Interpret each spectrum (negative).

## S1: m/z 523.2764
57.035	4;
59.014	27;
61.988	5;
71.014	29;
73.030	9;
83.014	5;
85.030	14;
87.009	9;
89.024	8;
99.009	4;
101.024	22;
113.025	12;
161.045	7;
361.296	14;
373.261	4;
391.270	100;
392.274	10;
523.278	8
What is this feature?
Ion formula probably C24H43O12-. Collision energy 27.5.
Peak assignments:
- 59.014 C2H3O2-
- 71.014 C3H3O2-
- 73.030 C3H5O2-
- 83.014 C4H3O2-
- 85.030 C4H5O2-
- 87.009 C3H3O3-
- 89.024 C3H5O3-
- 101.024 C4H5O3-
- 113.025 C5H5O3-
- 161.045 C6H9O5-
- 361.296 C20H41O5-
- 523.278 C24H43O12- precursor

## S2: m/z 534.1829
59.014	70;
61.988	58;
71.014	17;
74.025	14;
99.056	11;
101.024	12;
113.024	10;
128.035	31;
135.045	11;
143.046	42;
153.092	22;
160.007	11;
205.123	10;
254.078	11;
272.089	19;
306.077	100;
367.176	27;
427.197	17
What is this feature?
Fragments with one fitting formula: 143.046 C5H7N2O3-, 128.035 C5H6NO3-, 113.024 C5H5O3-, 101.024 C4H5O3-, 99.056 C4H7N2O-, 74.025 C2H4NO2-, 71.014 C3H3O2-, 59.014 C2H3O2-. No formula scored well. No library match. Collision energy 27.5.

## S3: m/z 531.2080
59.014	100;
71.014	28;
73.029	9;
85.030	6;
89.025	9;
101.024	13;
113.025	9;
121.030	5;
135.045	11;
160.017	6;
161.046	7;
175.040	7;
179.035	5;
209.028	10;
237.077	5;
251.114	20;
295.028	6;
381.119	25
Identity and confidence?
Ion formula probably C24H35O13-. Collision energy 27.5.
Peak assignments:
- 59.014 C2H3O2-
- 71.014 C3H3O2-
- 73.029 C3H5O2-
- 85.030 C4H5O2-
- 89.025 C3H5O3-
- 101.024 C4H5O3-
- 113.025 C5H5O3-
- 121.030 C7H5O2-
- 135.045 C8H7O2-
- 161.046 C6H9O5-
- 175.040 C10H7O3-
- 179.035 C9H7O4-
- 237.077 C12H13O5-
- 251.114 C10H19O7-
- 381.119 C18H21O9-

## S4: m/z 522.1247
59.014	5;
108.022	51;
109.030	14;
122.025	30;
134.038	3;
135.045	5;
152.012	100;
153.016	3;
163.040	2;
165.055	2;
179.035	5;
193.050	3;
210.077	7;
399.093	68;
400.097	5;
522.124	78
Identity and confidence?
Fragments with one fitting formula: 122.025 C6H4NO2-, 109.030 C6H5O2-. No formula scored well. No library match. Collision energy 27.5.

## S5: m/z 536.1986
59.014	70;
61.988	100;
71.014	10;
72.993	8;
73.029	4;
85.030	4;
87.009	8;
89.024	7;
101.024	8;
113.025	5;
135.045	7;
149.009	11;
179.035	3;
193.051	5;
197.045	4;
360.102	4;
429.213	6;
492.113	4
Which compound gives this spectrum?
Fragments with one fitting formula: 113.025 C5H5O3-, 101.024 C4H5O3-, 89.024 C3H5O3-, 87.009 C3H3O3-, 72.993 C2HO3-, 71.014 C3H3O2-, 59.014 C2H3O2-. No formula scored well. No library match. Collision energy 27.5.

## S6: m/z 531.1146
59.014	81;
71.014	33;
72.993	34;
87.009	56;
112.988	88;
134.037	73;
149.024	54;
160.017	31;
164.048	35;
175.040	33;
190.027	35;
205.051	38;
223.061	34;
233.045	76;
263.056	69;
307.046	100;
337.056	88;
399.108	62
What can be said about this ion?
Ion formula probably C25H23O13-. Collision energy 27.5.
Peak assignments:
- 59.014 C2H3O2-
- 71.014 C3H3O2-
- 72.993 C2HO3-
- 87.009 C3H3O3-
- 112.988 C4HO4-
- 134.037 C8H6O2-•
- 149.024 C8H5O3-
- 164.048 C9H8O3-•
- 175.040 C10H7O3-
- 190.027 C10H6O4-•
- 205.051 C11H9O4-
- 223.061 C11H11O5-
- 233.045 C12H9O5-
- 263.056 C13H11O6-
- 307.046 C14H11O8-

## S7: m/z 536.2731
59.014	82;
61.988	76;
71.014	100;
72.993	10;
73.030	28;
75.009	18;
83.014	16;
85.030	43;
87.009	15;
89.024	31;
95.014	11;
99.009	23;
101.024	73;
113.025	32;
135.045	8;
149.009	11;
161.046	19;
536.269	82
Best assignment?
Fragments with one fitting formula: 161.046 C6H9O5-, 113.025 C5H5O3-, 101.024 C4H5O3-, 99.009 C4H3O3-, 95.014 C5H3O2-, 89.024 C3H5O3-, 87.009 C3H3O3-, 85.030 C4H5O2-, 83.014 C4H3O2-, 75.009 C2H3O3-, 73.030 C3H5O2-, 72.993 C2HO3-, 71.014 C3H3O2-, 59.014 C2H3O2-. Commonly read as 161.046 (hexose fragment), 113.025 (hexuronic acid or hexose fragment), 89.024 (lactate), though other structures fit. No formula scored well. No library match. Collision energy 27.5.

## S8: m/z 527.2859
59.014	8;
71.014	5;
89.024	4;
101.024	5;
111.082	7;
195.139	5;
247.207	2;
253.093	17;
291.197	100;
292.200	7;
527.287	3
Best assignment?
C27H43O10-; most likely C27H44O10 as [M-H]-. No structure assigned. Collision energy 27.5.
Peak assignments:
- 59.014 C2H3O2-
- 71.014 C3H3O2-
- 89.024 C3H5O3-
- 101.024 C4H5O3-
- 111.082 C7H11O-
- 195.139 C12H19O2-
- 253.093 C9H17O8-
- 291.197 C18H27O3-
- 527.287 C27H43O10- precursor

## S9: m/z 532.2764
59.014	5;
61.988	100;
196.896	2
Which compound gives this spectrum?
Ranked ion formulas (unconfirmed): C25H42NO11- (77% of fragment height). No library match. Collision energy 27.5.

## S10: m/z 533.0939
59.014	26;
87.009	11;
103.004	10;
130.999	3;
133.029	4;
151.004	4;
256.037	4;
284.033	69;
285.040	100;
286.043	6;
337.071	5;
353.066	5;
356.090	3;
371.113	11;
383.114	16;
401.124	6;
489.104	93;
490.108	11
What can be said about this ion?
Tentatively UNII-Y21Y84KXUM, O=C(O)CC(=O)OCC1OC(Oc2c(-c3ccc(O)cc3)oc3cc(O)cc(O)c3c2=O)C(O)C(O)C1O or a related isomer (C24H22O14, [M-H]-). Class: Flavonoids. Collision energy 27.5.
Chance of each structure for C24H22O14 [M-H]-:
- UNII-Y21Y84KXUM, O=C(O)CC(=O)OCC1OC(Oc2c(-c3ccc(O)cc3)oc3cc(O)cc(O)c3c2=O)C(O)C(O)C1O (0.35)
- O=C(O)CC(=O)OC1C(CO)OC(Oc2c(-c3ccc(O)cc3)oc3cc(O)cc(O)c3c2=O)C(O)C1O (0.08)
- O=C(O)CC(=O)OC1C(O)C(CO)OC(Oc2c(-c3ccc(O)cc3)oc3cc(O)cc(O)c3c2=O)C1O (0.07)
- none of these (0.50)
Peak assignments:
- 59.014 C2H3O2-
- 87.009 C3H3O3-
- 103.004 C3H3O4-
- 284.033 C15H8O6-•
- 285.040 C15H9O6-
- 383.114 C21H19O7-
- 489.104 C23H21O12-

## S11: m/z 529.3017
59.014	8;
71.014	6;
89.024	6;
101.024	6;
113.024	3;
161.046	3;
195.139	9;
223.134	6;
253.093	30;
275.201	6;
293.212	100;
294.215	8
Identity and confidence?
A weak lead: MGMG 18:3;O, C27H46O10, [M-H]-. Collision energy 27.5.
Peak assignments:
- 59.014 C2H3O2-
- 71.014 C3H3O2-
- 89.024 C3H5O3-
- 101.024 C4H5O3-
- 195.139 C12H19O2-
- 223.134 C13H19O3-
- 253.093 C9H17O8-
- 293.212 C18H29O3-

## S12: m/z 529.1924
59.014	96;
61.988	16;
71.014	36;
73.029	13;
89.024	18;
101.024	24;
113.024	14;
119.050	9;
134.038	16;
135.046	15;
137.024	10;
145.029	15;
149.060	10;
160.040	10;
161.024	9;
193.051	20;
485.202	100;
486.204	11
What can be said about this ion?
Composition C24H33O13-; not identified further. Collision energy 27.5.
Peak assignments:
- 59.014 C2H3O2-
- 71.014 C3H3O2-
- 73.029 C3H5O2-
- 89.024 C3H5O3-
- 101.024 C4H5O3-
- 113.024 C5H5O3-
- 119.050 C8H7O-
- 134.038 C8H6O2-•
- 135.046 C8H7O2-
- 137.024 C7H5O3-
- 145.029 C9H5O2-
- 149.060 C9H9O2-
- 161.024 C9H5O3-
- 193.051 C10H9O4-

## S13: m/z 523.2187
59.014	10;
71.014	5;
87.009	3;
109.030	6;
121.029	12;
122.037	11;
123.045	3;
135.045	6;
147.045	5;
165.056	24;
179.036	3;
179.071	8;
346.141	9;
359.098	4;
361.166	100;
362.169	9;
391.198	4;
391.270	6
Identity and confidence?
Tentatively Secoisolariciresinol monoglucoside, COc1cc(CC(CO)C(COC2OC(CO)C(O)C(O)C2O)Cc2ccc(O)c(OC)c2)ccc1O or a related isomer (C26H36O11, [M-H]-). Collision energy 27.5.
Chance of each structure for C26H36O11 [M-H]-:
- Secoisolariciresinol monoglucoside, COc1cc(CC(CO)C(COC2OC(CO)C(O)C(O)C2O)Cc2ccc(O)c(OC)c2)ccc1O (0.55)
- none of these (0.45)
Peak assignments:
- 59.014 C2H3O2-
- 71.014 C3H3O2-
- 109.030 C6H5O2-
- 121.029 C7H5O2-
- 122.037 C7H6O2-•
- 135.045 C8H7O2-
- 147.045 C9H7O2-
- 165.056 C9H9O3-
- 179.071 C10H11O3-
- 361.166 C20H25O6-

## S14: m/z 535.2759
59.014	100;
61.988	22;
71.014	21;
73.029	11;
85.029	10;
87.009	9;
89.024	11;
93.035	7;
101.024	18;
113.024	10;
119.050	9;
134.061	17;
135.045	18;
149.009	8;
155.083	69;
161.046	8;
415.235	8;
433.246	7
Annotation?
Ion formula probably C25H43O12-. Collision energy 27.5.
Peak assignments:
- 59.014 C2H3O2-
- 71.014 C3H3O2-
- 73.029 C3H5O2-
- 85.029 C4H5O2-
- 87.009 C3H3O3-
- 89.024 C3H5O3-
- 93.035 C6H5O-
- 101.024 C4H5O3-
- 113.024 C5H5O3-
- 119.050 C8H7O-
- 135.045 C8H7O2-
- 149.009 C4H5O6-
- 161.046 C6H9O5-
- 415.235 C21H35O8-
- 433.246 C21H37O9-

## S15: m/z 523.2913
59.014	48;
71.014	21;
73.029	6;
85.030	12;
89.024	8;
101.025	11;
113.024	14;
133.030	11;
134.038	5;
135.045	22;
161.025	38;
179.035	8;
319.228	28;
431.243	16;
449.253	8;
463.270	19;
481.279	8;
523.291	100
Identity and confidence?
Ion formula probably C28H43O9-. Collision energy 27.5.
Peak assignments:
- 59.014 C2H3O2-
- 71.014 C3H3O2-
- 73.029 C3H5O2-
- 85.030 C4H5O2-
- 89.024 C3H5O3-
- 101.025 C4H5O3-
- 113.024 C5H5O3-
- 133.030 C8H5O2-
- 134.038 C8H6O2-•
- 135.045 C8H7O2-
- 161.025 C9H5O3-
- 179.035 C9H7O4-
- 319.228 C20H31O3-
- 463.270 C26H39O7-
- 523.291 C28H43O9- precursor

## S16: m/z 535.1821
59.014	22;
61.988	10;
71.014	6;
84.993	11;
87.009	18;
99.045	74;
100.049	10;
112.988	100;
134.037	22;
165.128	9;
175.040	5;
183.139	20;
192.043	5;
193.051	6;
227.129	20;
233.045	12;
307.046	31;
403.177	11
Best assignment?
Ion formula probably C26H31O12-. Collision energy 27.5.
Peak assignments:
- 59.014 C2H3O2-
- 71.014 C3H3O2-
- 84.993 C3HO3-
- 87.009 C3H3O3-
- 99.045 C5H7O2-
- 112.988 C4HO4-
- 134.037 C8H6O2-•
- 165.128 C11H17O-
- 183.139 C11H19O2-
- 193.051 C10H9O4-
- 227.129 C12H19O4-
- 307.046 C14H11O8-
- 403.177 C22H27O7-

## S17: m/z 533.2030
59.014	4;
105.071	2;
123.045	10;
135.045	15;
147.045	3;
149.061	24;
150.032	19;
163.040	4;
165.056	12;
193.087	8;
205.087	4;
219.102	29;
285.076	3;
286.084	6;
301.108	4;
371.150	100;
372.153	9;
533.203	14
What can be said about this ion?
C27H33O11-; most likely C27H34O11 as [M-H]-. No structure assigned. Collision energy 27.5.

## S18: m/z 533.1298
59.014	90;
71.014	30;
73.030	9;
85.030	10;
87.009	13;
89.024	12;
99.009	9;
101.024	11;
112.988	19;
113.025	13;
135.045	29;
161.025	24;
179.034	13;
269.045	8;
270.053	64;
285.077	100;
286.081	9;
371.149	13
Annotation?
Ion formula probably C25H25O13-. Collision energy 27.5.
Chance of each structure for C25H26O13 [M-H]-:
- COc1cc(C2Oc3cccc(O)c3C=C2OC2OC(COC(=O)CC(=O)O)C(O)C(O)C2O)ccc1O (0.07)
- Gaertneric acid, O=C(O)C1=COC(OC2OC(CO)C(O)C(O)C2O)C2C1C=CC21C=C(C(O)c2ccc(O)cc2)C(=O)O1 (0.05)
- none of these (0.88)
Peak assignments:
- 59.014 C2H3O2-
- 71.014 C3H3O2-
- 73.030 C3H5O2-
- 85.030 C4H5O2-
- 87.009 C3H3O3-
- 89.024 C3H5O3-
- 99.009 C4H3O3-
- 101.024 C4H5O3-
- 112.988 C4HO4-
- 113.025 C5H5O3-
- 135.045 C8H7O2-
- 161.025 C9H5O3-
- 179.034 C9H7O4-
- 270.053 C15H10O5-•
- 285.077 C16H13O5-

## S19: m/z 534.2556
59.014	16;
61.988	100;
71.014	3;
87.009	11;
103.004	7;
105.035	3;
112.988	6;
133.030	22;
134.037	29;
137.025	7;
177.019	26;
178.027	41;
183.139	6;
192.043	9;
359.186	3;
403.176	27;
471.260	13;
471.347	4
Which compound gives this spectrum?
Fragments with one fitting formula: 103.004 C3H3O4-, 87.009 C3H3O3-, 59.014 C2H3O2-. No formula scored well. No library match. Collision energy 27.5.

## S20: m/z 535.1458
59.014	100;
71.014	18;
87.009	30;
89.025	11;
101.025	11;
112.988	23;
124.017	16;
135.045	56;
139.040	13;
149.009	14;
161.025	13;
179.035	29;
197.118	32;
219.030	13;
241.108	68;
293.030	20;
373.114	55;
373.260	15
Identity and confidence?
Ion formula probably C25H27O13-. Collision energy 27.5.
Peak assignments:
- 59.014 C2H3O2-
- 71.014 C3H3O2-
- 87.009 C3H3O3-
- 89.025 C3H5O3-
- 101.025 C4H5O3-
- 112.988 C4HO4-
- 124.017 C6H4O3-•
- 135.045 C8H7O2-
- 139.040 C7H7O3-
- 149.009 C4H5O6-
- 161.025 C9H5O3-
- 179.035 C9H7O4-
- 197.118 C11H17O3-
- 219.030 C11H7O5-
- 241.108 C12H17O5-
- 293.030 C13H9O8-

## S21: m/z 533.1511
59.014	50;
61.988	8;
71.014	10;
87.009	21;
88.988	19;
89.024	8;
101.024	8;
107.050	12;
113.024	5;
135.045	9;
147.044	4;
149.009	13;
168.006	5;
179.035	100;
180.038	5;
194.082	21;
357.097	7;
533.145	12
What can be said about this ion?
C22H29O15-; most likely C22H30O15 as [M-H]-. No structure assigned. Collision energy 27.5.
Peak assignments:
- 59.014 C2H3O2-
- 71.014 C3H3O2-
- 87.009 C3H3O3-
- 88.988 C2HO4-
- 89.024 C3H5O3-
- 101.024 C4H5O3-
- 107.050 C7H7O-
- 113.024 C5H5O3-
- 135.045 C8H7O2-
- 149.009 C4H5O6-
- 179.035 C9H7O4-

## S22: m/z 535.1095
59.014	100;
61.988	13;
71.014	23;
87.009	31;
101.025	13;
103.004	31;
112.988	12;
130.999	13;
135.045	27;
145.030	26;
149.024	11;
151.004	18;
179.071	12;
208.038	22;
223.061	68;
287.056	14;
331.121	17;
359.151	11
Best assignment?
Ion formula probably C24H23O14-. Collision energy 27.5.
Peak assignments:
- 59.014 C2H3O2-
- 71.014 C3H3O2-
- 87.009 C3H3O3-
- 101.025 C4H5O3-
- 103.004 C3H3O4-
- 112.988 C4HO4-
- 130.999 C4H3O5-
- 135.045 C8H7O2-
- 145.030 C9H5O2-
- 149.024 C8H5O3-
- 179.071 C10H11O3-
- 208.038 C10H8O5-•
- 223.061 C11H11O5-
- 331.121 C18H19O6-

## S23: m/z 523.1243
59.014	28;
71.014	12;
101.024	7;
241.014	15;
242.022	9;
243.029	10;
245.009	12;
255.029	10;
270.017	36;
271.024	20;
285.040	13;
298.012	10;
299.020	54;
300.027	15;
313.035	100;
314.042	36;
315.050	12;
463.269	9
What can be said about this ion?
Composition C27H23O11-; not identified further. Collision energy 27.5.

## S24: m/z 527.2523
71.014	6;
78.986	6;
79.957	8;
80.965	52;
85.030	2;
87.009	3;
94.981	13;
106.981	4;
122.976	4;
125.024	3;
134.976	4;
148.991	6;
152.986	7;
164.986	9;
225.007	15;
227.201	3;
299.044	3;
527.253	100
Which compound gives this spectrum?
A weak lead: SQMG 14:0, C23H44O11S, [M-H]-. Collision energy 27.5.
Peak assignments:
- 71.014 C3H3O2-
- 78.986 CH3O2S-
- 80.965 HO3S-
- 85.030 C4H5O2-
- 87.009 C3H3O3-
- 94.981 CH3O3S-
- 106.981 C2H3O3S-
- 122.976 C2H3O4S-
- 125.024 C6H5O3-
- 134.976 C3H3O4S-
- 148.991 C4H5O4S-
- 152.986 C3H5O5S-
- 164.986 C4H5O5S-
- 225.007 C6H9O7S-
- 227.201 C14H27O2-
- 299.044 C9H15O9S-
- 527.253 C23H43O11S- precursor

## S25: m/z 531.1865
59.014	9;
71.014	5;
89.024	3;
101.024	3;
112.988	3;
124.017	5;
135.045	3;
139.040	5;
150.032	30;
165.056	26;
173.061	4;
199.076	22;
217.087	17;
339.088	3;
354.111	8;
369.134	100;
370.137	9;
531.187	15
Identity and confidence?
Neutral losses: C6H10O5 to 369.134. Fragments with one fitting formula: 139.040 C7H7O3-, 59.014 C2H3O2-. No formula scored well. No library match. Collision energy 27.5.

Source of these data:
Species named by the depositors: Pterocarpus macrocarpus
Mass spectrometer: Q Exactive
Title: Reference metabolome of Pterocarpus macrocarpus, several tissues, redundant spectra removed
